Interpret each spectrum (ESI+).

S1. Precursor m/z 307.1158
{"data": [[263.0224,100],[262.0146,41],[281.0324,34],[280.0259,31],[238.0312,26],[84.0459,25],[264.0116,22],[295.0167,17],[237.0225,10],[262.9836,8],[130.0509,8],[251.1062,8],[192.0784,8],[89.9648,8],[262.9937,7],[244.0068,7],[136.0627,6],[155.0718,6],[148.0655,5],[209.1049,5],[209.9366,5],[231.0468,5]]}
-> By mass alone: 130.0509 C5H8NO3+. RT 46 s.

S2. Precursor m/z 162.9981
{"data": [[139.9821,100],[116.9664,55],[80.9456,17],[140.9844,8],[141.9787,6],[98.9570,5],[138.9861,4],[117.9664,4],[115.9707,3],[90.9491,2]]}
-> Likely inorganic or metal-containing ion. (p = 0.80). RT 52 s.

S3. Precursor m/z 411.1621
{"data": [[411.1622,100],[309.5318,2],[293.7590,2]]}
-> Composition C18H28NaO9+; not identified further. This ion alone may not settle the call. RT 43 s.

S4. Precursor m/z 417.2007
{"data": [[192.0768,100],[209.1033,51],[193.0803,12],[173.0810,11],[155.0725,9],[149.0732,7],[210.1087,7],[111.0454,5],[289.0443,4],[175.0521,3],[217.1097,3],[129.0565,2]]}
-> Ion formula probably C18H25N8O4+. This ion alone may not settle the call. (p = 0.55). RT 47 s.

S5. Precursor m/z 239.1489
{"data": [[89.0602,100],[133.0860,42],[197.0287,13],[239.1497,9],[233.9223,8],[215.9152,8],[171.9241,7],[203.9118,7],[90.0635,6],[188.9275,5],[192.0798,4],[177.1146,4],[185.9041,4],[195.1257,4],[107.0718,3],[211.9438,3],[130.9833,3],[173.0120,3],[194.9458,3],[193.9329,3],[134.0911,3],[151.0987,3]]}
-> [M+H]+ of C10H22O6; a weak lead is pentaethylene glycol, OCCOCCOCCOCCOCCO or something close to it. Class: Organooxygen compounds. (p = 0.58). RT 52 s.
Chance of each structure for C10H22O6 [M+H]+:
  pentaethylene glycol, OCCOCCOCCOCCOCCO, p=43%
  2-[2-[1-[2-(2-hydroxyethoxy)ethoxy]ethoxy]ethoxy]ethanol, CC(OCCOCCO)OCCOCCO, p=3%
  something else, p=54%

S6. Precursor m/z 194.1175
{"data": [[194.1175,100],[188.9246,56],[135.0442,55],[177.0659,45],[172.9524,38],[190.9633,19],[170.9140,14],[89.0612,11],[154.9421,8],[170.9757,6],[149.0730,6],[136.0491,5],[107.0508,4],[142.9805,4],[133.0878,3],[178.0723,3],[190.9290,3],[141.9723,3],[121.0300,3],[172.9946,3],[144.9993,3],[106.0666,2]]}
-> Mass differences fit C3H9N to 135.0442. Composition C11H16NO2+; not identified further. RT 58 s.

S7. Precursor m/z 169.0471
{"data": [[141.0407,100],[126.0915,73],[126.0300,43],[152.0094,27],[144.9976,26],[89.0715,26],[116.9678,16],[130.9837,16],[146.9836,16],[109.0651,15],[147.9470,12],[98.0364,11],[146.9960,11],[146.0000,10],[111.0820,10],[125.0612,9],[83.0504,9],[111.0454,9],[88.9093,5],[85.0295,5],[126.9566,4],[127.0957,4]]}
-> Ion formula probably C6H10NaO4+. A better scan would help confirm this. RT 50 s.

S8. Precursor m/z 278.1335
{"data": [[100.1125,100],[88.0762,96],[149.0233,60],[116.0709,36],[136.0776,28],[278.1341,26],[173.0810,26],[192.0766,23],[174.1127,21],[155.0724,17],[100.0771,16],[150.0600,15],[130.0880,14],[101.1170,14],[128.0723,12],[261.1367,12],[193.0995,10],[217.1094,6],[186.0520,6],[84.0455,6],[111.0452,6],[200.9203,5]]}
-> By mass alone: 116.0709 C5H10NO2+, 100.1125 C6H14N+, 88.0762 C4H10NO+, 84.0455 C4H6NO+. RT 48 s.

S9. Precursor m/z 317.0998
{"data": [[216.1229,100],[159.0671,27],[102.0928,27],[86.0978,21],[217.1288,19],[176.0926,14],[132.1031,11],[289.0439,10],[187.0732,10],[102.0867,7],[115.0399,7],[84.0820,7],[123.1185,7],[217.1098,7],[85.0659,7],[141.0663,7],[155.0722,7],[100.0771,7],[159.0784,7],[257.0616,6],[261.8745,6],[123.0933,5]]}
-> By mass alone: 132.1031 C6H14NO2+, 115.0399 C5H7O3+, 85.0659 C5H9O+, 84.0820 C5H10N+. RT 53 s.

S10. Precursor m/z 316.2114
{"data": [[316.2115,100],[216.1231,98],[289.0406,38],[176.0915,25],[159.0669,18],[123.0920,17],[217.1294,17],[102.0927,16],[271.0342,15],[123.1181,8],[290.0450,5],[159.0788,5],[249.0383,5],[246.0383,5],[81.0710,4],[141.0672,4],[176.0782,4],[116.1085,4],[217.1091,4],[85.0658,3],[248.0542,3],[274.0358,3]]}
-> Likely formula C16H29NO5 ([M+H]+, ion C16H30NO5+). A better scan would help confirm this. (p = 0.87). RT 50 s.
Chance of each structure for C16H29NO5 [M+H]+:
  COC(=O)CCC(=O)OCCN1C(C)(C)CC(O)CC1(C)C, p=19%
  something else, p=81%

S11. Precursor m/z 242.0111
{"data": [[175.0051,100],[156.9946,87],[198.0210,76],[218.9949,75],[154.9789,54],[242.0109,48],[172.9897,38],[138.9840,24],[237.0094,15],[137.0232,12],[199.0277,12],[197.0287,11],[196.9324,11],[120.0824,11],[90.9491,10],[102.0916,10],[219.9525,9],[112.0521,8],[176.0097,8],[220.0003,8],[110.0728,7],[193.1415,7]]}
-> Probably not a sample metabolite as such: iron adduct ion, FeC8H12NO4+. (p = 0.91). RT 50 s.

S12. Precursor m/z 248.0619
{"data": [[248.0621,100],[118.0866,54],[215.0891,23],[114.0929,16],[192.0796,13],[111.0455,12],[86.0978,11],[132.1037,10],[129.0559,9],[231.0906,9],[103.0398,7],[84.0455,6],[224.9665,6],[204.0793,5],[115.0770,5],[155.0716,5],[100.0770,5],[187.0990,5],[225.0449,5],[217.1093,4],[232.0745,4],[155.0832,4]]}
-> By mass alone: 129.0559 C6H9O3+, 100.0770 C5H10NO+. RT 40 s.

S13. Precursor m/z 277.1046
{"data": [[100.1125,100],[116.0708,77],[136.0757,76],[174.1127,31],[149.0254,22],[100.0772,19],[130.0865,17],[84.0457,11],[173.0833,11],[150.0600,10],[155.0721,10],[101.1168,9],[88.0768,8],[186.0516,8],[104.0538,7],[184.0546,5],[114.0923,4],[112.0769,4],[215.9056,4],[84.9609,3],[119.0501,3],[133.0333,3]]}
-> By mass alone: 116.0708 C5H10NO2+, 100.1125 C6H14N+, 88.0768 C4H10NO+. RT 41 s.

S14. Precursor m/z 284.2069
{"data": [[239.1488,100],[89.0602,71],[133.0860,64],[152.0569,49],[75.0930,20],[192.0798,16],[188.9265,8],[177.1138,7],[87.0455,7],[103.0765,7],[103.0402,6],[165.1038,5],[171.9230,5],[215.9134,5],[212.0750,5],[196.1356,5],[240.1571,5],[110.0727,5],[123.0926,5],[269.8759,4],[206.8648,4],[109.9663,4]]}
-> Mass differences fit C2H7N to 239.1488. Assigned ions: 239.1488 C10H23O6+, 89.0602 C4H9O2+. Ion formula probably C12H30NO6+. (p = 0.58). RT 42 s.
Chance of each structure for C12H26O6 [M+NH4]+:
  3,6,9,12,15-Pentaoxaheptadecan-1-ol, CCOCCOCCOCCOCCOCCO, p=26%
  something else, p=74%

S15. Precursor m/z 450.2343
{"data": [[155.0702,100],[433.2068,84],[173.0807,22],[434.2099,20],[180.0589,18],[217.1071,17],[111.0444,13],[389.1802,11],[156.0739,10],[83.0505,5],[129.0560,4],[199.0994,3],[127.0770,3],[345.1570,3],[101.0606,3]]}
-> Assigned ions: 433.2068 C20H33O10+, 389.1802 C18H29O9+, 217.1071 C10H17O5+, 111.0444 C6H7O2+. [M+NH4]+ of C20H32O10, probably 1,4,7,14,17,20-hexaoxacyclohexacosane-8,13,21,26-tetrone, O=C1CCCCC(=O)OCCOCCOC(=O)CCCCC(=O)OCCOCCO1. Class: Carboxylic acids and derivatives. (p = 0.74). RT 50 s.
Chance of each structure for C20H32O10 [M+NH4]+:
  1,4,7,14,17,20-hexaoxacyclohexacosane-8,13,21,26-tetrone, O=C1CCCCC(=O)OCCOCCOC(=O)CCCCC(=O)OCCOCCO1, p=74%
  something else, p=26%

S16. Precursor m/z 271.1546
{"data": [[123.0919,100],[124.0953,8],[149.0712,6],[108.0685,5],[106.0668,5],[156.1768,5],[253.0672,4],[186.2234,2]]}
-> Fragments: 149.0712 C8H9N2O+, 123.0919 C7H11N2+. Ion formula probably C15H19N4O+. (p = 0.70). RT 45 s.
Chance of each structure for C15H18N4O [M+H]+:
  1,3-bis(5-amino-2-methylphenyl)urea, Cc1ccc(N)cc1NC(=O)Nc1cc(N)ccc1C, p=45%
  1,3-bis(3-amino-4-methylphenyl)urea, Cc1ccc(NC(=O)Nc2ccc(C)c(N)c2)cc1N, p=5%
  1,3-bis(3-amino-2-methylphenyl)urea, Cc1c(N)cccc1NC(=O)Nc1cccc(N)c1C, p=3%
  something else, p=47%

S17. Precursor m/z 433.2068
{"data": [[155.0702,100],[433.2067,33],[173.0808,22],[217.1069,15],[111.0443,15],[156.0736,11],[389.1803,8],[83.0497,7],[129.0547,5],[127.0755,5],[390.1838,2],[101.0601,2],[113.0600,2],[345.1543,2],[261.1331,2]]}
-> Tentatively 1,4,7,14,17,20-hexaoxacyclohexacosane-8,13,21,26-tetrone, O=C1CCCCC(=O)OCCOCCOC(=O)CCCCC(=O)OCCOCCO1 (C20H32O10, [M+H]+). Class: Carboxylic acids and derivatives. (p = 0.67). RT 43 s.
Chance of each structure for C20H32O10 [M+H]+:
  1,4,7,14,17,20-hexaoxacyclohexacosane-8,13,21,26-tetrone, O=C1CCCCC(=O)OCCOCCOC(=O)CCCCC(=O)OCCOCCO1, p=67%
  something else, p=33%

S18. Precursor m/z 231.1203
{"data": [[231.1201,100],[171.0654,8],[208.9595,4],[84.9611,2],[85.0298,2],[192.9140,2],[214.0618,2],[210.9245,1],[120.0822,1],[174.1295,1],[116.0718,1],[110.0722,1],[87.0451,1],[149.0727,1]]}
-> Ion formula probably C9H20NaO5+. This ion alone may not settle the call. RT 63 s.

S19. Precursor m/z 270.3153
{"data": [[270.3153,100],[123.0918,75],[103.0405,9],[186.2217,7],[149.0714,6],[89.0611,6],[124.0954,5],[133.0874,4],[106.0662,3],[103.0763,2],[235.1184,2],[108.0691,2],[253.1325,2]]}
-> Ion formula probably C18H40N+. A better scan would help confirm this. RT 54 s.

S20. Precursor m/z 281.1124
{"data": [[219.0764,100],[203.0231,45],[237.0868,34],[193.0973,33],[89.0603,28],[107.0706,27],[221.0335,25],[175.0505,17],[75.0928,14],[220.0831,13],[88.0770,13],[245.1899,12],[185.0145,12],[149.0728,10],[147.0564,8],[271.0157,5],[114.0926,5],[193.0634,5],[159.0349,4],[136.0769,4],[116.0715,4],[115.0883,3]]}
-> Ion formula probably C13H17N2O5+. A better scan would help confirm this. (p = 0.66). RT 44 s.
Chance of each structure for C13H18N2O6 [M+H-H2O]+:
  Cc1ccc(NC(=O)OCCO)cc1NC(=O)OCCO, p=16%
  something else, p=84%

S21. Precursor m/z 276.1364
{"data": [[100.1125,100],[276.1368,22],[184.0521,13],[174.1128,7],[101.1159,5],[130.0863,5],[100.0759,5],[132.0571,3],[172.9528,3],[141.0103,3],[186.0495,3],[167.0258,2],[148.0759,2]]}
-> By mass alone: 100.1125 C6H14N+. Ranked ion formulas (unconfirmed): C12H23NO4P+ (68% of fragment height). RT 53 s.

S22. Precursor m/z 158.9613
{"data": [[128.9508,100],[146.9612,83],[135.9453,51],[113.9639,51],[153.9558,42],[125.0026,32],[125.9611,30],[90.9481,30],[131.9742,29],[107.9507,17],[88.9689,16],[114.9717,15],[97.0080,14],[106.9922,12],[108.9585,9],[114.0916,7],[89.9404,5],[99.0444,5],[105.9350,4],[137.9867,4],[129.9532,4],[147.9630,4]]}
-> Likely inorganic or metal-containing ion. (p = 0.80). RT 61 s.

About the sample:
Organism or sample type: Homo sapiens
Acquired on: Q Exactive
Study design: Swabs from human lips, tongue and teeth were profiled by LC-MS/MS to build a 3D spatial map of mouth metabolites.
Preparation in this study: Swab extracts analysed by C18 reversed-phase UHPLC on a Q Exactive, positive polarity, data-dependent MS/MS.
Material: mouth swab
Method: C18 RP-UHPLC, Q Exactive, positive mode
Data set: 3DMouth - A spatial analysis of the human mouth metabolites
